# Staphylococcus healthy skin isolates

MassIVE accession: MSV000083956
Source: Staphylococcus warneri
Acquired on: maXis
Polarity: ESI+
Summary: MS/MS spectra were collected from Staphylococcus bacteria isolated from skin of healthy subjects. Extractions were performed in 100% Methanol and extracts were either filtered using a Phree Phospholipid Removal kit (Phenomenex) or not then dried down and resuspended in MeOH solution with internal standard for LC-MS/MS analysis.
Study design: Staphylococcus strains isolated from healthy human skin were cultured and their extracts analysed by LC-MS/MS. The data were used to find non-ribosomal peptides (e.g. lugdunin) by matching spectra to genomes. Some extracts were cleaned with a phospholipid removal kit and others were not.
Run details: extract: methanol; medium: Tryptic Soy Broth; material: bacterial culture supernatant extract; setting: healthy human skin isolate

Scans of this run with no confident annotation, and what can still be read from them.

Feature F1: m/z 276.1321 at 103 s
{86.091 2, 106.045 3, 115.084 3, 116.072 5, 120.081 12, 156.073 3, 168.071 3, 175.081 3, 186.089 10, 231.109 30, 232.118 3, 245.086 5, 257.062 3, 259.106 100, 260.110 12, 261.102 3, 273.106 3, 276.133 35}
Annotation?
Mass differences fit NH3 to 259.106, CH3NO to 231.109. No formula scored well. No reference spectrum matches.

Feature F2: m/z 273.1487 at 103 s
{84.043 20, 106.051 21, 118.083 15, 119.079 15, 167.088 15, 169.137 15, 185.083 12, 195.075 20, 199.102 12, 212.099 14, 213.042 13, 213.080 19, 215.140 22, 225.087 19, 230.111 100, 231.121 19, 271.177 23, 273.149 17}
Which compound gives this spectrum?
No formula scored well. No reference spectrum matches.

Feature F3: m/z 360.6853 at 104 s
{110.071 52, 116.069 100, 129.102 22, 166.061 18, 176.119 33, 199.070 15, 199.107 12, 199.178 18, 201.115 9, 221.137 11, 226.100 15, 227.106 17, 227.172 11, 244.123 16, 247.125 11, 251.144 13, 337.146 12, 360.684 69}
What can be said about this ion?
Fragments with one fitting formula: 116.069 C5H10NO2+. No formula scored well. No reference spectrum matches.

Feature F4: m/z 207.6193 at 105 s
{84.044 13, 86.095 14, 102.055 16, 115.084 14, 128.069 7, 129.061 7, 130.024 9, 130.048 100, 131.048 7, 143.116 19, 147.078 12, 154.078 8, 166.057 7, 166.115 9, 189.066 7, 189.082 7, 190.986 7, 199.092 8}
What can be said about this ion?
No formula scored well. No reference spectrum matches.

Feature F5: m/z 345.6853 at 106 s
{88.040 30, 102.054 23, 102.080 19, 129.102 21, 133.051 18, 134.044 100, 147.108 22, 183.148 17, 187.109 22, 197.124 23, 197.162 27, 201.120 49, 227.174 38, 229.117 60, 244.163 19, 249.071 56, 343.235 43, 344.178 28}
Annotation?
Fragments with one fitting formula: 102.054 C4H8NO2+, 88.040 C3H6NO2+. No formula scored well. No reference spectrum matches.

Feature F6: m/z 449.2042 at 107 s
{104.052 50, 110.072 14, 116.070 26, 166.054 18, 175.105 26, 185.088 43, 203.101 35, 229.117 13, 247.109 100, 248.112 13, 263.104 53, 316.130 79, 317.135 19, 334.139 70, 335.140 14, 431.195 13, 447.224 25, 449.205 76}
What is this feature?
Tentatively CSCCC(NC(=O)C(NC(=O)C(N)C(C)O)C(C)O)C(=O)N1CCCC1C(=O)O or a related isomer (C18H32N4O7S, [M+H]+). Likely class: Carboxylic acids and derivatives. Confidence 0.51.
Peaks: 104.052 C4H10NS+; 110.072 C5H8N3+; 116.070 C5H10NO2+; 166.054 C5H12NO3S+; 203.101 C8H15N2O4+; 229.117 C10H17N2O4+; 247.109 C10H19N2O3S+; 263.104 C10H19N2O4S+; 431.195 C18H31N4O6S+; 449.205 C18H33N4O7S+ precursor
Structure candidates for C18H32N4O7S [M+H]+, most likely first: CSCCC(NC(=O)C(NC(=O)C(N)C(C)O)C(C)O)C(=O)N1CCCC1C(=O)O 0.38; something else 0.62

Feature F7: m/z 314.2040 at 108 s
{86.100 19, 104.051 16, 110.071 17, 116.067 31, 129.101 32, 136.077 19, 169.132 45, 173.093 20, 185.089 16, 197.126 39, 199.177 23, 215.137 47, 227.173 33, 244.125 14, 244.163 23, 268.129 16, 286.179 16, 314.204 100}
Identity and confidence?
Likely formula C15H27N3O4 ([M+H]+, ion C15H28N3O4+). This scan alone may not settle the call. Confidence 0.84.
Peaks: 104.051 C7H6N+; 110.071 C5H8N3+; 129.101 C6H13N2O+; 136.077 C8H10NO+; 169.132 C9H17N2O+; 173.093 C7H13N2O3+; 197.126 C10H17N2O2+; 215.137 C10H19N2O3+; 227.173 C12H23N2O2+; 244.163 C11H22N3O3+; 314.204 C15H28N3O4+ precursor
Structure candidates for C15H27N3O4 [M+H]+, most likely first: Pro-Val-Val, CC(C)C(NC(=O)C(NC(=O)C1CCCN1)C(C)C)C(=O)O 0.42; Val-Pro-Val, CC(C)C(N)C(=O)N1CCCC1C(=O)NC(C(=O)O)C(C)C 0.04; something else 0.54

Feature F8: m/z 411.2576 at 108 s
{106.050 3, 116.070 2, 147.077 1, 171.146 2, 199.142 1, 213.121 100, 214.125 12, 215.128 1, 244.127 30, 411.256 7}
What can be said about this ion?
[M+H]+ of C20H34N4O5; probably CC(C)C(N)C(=O)NC(C(=O)N1CCCC1C(=O)N1CCCC1C(=O)O)C(C)C or a near isomer. Likely class: Polypeptides. Confidence 0.74.
Peaks: 244.127 C10H18N3O4+; 411.256 C20H35N4O5+ precursor
Structure candidates for C20H34N4O5 [M+H]+, most likely first: CC(C)C(N)C(=O)NC(C(=O)N1CCCC1C(=O)N1CCCC1C(=O)O)C(C)C 0.74; something else 0.26

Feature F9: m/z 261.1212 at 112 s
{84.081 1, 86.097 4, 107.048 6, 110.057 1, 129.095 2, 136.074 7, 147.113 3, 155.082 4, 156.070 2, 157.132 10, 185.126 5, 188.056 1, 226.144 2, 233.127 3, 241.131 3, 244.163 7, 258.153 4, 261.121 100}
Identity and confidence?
Ion formula C14H17N2O3+; adduct and structure open. This scan alone may not settle the call.

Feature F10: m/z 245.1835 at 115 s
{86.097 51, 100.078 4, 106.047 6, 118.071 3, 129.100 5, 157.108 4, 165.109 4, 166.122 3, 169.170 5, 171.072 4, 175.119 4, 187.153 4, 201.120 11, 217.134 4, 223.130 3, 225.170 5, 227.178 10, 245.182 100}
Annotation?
Fragments with one fitting formula: 169.170 C10H21N2+, 86.097 C5H12N+. Formula candidates: C12H25N2O3+ (score 0.38, explains 40%). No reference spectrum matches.

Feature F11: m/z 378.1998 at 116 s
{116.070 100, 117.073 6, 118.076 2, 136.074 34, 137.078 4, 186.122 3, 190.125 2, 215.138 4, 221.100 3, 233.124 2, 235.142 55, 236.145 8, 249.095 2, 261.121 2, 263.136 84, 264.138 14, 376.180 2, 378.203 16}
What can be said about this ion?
[M+H]+ of C19H27N3O5; probably Tyr-Val-Pro, CC(C)C(NC(=O)C(N)Cc1ccc(O)cc1)C(=O)N1CCCC1C(=O)O or a near isomer. Likely class: Carboxylic acids and derivatives. Confidence 0.77.
Peaks: 116.070 C5H10NO2+; 136.074 C8H10NO+; 263.136 C14H19N2O3+; 378.203 C19H28N3O5+ precursor
Structure candidates for C19H27N3O5 [M+H]+, most likely first: Tyr-Val-Pro, CC(C)C(NC(=O)C(N)Cc1ccc(O)cc1)C(=O)N1CCCC1C(=O)O 0.77; something else 0.23

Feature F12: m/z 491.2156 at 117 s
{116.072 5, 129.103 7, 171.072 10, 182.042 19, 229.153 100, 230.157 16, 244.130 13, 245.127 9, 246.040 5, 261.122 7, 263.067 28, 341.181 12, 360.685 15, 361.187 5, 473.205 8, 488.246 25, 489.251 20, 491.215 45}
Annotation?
Likely formula C20H34N4O8S ([M+H]+, ion C20H35N4O8S+). Likely class: Polypeptides. Confidence 0.89.
Peaks: 116.072 C5H10NO2+; 129.103 C6H13N2O+; 229.153 C11H21N2O3+; 245.127 C14H17N2O2+; 473.205 C20H33N4O7S+; 491.215 C20H35N4O8S+ precursor

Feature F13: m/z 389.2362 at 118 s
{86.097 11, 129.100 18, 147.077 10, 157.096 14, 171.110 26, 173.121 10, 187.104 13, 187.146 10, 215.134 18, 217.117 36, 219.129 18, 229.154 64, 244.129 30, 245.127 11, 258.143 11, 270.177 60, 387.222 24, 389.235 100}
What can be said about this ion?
Likely formula C17H32N4O6 ([M+H]+, ion C17H33N4O6+). Confidence 0.87.
Peaks: 86.097 C5H12N+; 147.077 C5H11N2O3+; 157.096 C7H13N2O2+; 217.117 C9H17N2O4+; 229.154 C11H21N2O3+; 244.129 C10H18N3O4+; 258.143 C11H20N3O4+; 389.235 C17H33N4O6+ precursor

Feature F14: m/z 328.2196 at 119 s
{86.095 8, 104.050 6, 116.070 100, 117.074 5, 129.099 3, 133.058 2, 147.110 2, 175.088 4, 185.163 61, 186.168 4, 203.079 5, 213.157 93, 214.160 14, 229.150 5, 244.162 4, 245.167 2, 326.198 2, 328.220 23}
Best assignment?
Tentatively Ile-Val-Pro, CCC(C)C(N)C(=O)NC(C(=O)N1CCCC1C(=O)O)C(C)C or a related isomer (C16H29N3O4, [M+H]+). Likely class: Carboxylic acids and derivatives. Confidence 0.52.
Peaks: 86.095 C5H12N+; 104.050 C7H6N+; 116.070 C5H10NO2+; 175.088 C10H11N2O+; 185.163 C10H21N2O+; 213.157 C11H21N2O2+; 244.162 C11H22N3O3+; 328.220 C16H30N3O4+ precursor
Structure candidates for C16H29N3O4 [M+H]+, most likely first: Val-Leu-Pro, CC(C)CC(NC(=O)C(N)C(C)C)C(=O)N1CCCC1C(=O)O 0.29; Val-Ile-Pro, CCC(C)C(NC(=O)C(N)C(C)C)C(=O)N1CCCC1C(=O)O 0.14; Ile-Val-Pro, CCC(C)C(N)C(=O)NC(C(=O)N1CCCC1C(=O)O)C(C)C 0.06; Leu-Val-Pro, CC(C)CC(N)C(=O)NC(C(=O)N1CCCC1C(=O)O)C(C)C 0.05; something else 0.46

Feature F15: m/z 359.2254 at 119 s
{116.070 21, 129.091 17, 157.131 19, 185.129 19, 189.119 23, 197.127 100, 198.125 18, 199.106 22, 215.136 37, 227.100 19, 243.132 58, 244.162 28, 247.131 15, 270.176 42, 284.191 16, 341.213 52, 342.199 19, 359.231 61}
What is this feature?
Best ion formula, uncertain: C16H31N4O5+. Another ion of the same compound would help confirm this. Confidence 0.55.
Peaks: 116.070 C5H10NO2+; 129.091 C7H13O2+; 185.129 C9H17N2O2+; 197.127 C10H17N2O2+; 215.136 C10H19N2O3+; 227.100 C10H15N2O4+; 243.132 C11H19N2O4+; 342.199 C16H28N3O5+; 359.231 C16H31N4O5+ precursor

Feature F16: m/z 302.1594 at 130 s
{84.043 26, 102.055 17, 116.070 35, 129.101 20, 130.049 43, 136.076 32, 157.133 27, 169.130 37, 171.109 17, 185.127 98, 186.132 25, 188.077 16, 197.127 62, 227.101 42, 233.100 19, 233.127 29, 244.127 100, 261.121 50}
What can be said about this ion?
Fragments with one fitting formula: 116.070 C5H10NO2+, 102.055 C4H8NO2+. No formula scored well. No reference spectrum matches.

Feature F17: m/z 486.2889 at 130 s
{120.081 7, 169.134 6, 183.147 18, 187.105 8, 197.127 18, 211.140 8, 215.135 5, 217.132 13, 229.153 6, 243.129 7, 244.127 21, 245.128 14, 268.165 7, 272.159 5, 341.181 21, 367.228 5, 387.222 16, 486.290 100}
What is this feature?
Best ion formula, uncertain: C22H40N5O7+. Confidence 0.81.
Peaks: 120.081 C8H10N+; 169.134 C9H17N2O+; 211.140 C6H19N4O4+; 217.132 C13H17N2O+; 229.153 C11H21N2O3+; 243.129 C6H19N4O6+; 245.128 C14H17N2O2+; 268.165 C13H22N3O3+; 341.181 C15H25N4O5+; 387.222 C17H31N4O6+; 486.290 C22H40N5O7+ precursor

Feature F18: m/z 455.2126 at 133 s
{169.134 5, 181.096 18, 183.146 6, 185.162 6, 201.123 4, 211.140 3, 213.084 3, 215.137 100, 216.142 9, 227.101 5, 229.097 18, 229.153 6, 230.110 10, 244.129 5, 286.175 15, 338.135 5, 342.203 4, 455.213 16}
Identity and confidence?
Likely formula C20H30N4O8 ([M+H]+, ion C20H31N4O8+). Confidence 0.86.
Peaks: 169.134 C9H17N2O+; 181.096 C9H13N2O2+; 215.137 C10H19N2O3+; 229.097 C13H13N2O2+; 229.153 C11H21N2O3+; 244.129 C10H18N3O4+; 286.175 C13H24N3O4+; 338.135 C15H20N3O6+; 455.213 C20H31N4O8+ precursor
Structure candidates for C20H30N4O8 [M+H]+, most likely first: CC(C)C(NC(=O)C1CCCN1C(=O)C(CCC(=O)O)NC(=O)C1CCC(=O)N1)C(=O)O (in silico) 0.16; something else 0.84

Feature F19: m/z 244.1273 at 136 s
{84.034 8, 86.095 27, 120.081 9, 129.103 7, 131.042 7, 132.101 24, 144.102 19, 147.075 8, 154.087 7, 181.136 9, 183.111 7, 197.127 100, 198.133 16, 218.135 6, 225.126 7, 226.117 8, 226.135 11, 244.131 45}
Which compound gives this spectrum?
Likely formula C10H17N3O4 ([M+H]+, ion C10H18N3O4+).

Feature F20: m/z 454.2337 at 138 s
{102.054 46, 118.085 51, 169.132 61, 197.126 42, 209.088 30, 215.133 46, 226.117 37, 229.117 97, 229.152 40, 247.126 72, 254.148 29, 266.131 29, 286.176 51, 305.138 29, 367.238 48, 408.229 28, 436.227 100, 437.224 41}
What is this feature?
Mass differences fit H2O to 436.227, CH2O2 to 408.229. Fragments with one fitting formula: 118.085 C5H12NO2+, 102.054 C4H8NO2+. Formula candidates: C22H36N3O5S+ (score 0.15, explains 90%). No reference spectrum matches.

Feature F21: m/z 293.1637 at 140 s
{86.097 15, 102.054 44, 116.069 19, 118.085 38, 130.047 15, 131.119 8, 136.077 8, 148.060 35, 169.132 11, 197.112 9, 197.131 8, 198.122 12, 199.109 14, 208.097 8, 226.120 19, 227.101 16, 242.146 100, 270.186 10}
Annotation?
Fragments with one fitting formula: 118.085 C5H12NO2+, 116.069 C5H10NO2+, 102.054 C4H8NO2+, 86.097 C5H12N+. No formula scored well. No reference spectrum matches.

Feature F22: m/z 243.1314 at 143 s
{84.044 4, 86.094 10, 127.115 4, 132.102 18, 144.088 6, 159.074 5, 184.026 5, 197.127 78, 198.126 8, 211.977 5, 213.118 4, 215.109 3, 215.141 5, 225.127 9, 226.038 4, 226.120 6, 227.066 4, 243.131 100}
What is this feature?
Likely formula C11H18N2O4 ([M+H]+, ion C11H19N2O4+). Likely class: Carboxylic acids and derivatives. This scan alone may not settle the call. Confidence 0.90.
Peaks: 84.044 C4H6NO+; 132.102 C6H14NO2+; 197.127 C10H17N2O2+; 243.131 C11H19N2O4+ precursor
Structure candidates for C11H18N2O4 [M+H]+, most likely first: Pyroglutamylleucine, CC(C)CC(NC(=O)C1CCC(=O)N1)C(=O)O 0.29; PyroglutamylIsoleucine, CCC(C)C(NC(=O)C1CCC(=O)N1)C(=O)O 0.10; 2-[(5-oxopyrrolidine-2-carbonyl)amino]hexanoic acid, CCCCC(NC(=O)C1CCC(=O)N1)C(=O)O 0.09; something else 0.52

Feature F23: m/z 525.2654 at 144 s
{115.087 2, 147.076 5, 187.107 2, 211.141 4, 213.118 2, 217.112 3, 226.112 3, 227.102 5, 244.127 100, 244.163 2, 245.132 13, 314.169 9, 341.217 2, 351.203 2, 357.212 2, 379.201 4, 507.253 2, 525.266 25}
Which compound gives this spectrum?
Likely formula C23H36N6O8 ([M+H]+, ion C23H37N6O8+). Likely class: Polypeptides. Confidence 0.84.
Peaks: 147.076 C5H11N2O3+; 211.141 C6H19N4O4+; 525.266 C23H37N6O8+ precursor
Structure candidates for C23H36N6O8 [M+H]+, most likely first: CC(C)CC(NC(=O)CNC(=O)C1CCC(=O)N1)C(=O)N1CCCC1C(=O)NC(CCC(N)=O)C(=O)O (in silico) 0.06; CCC(C)C(NC(=O)CNC(=O)C1CCC(=O)N1)C(=O)N1CCCC1C(=O)NC(CCC(N)=O)C(=O)O (in silico) 0.04; something else 0.90

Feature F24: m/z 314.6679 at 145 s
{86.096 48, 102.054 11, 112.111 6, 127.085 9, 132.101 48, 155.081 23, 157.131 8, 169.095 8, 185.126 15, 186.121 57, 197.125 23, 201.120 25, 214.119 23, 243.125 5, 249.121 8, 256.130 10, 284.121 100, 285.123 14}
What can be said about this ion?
Fragments with one fitting formula: 112.111 C7H14N+, 102.054 C4H8NO2+, 86.096 C5H12N+. No formula scored well. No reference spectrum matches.

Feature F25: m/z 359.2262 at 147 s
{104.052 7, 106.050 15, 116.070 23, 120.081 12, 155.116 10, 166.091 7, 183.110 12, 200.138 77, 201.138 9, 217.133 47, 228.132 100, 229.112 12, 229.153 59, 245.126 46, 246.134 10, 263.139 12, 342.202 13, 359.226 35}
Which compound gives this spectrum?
Mass differences fit NH3 to 342.202. Formula candidates: C16H31N4O5+ (score 0.54, explains 84%). If right, neutral C16H30N4O5, [M+H]+. Under C16H31N4O5+: fragments: 342.202 C16H28N3O5+, 263.139 C14H19N2O3+, 246.134 C11H20NO5+, 229.153 C11H21N2O3+, 228.132 C10H18N3O3+, 217.133 C13H17N2O+, 200.138 C9H18N3O2+, 155.116 C8H15N2O+, 120.081 C8H10N+, 116.070 C5H10NO2+, 106.050 C3H8NO3+. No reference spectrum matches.
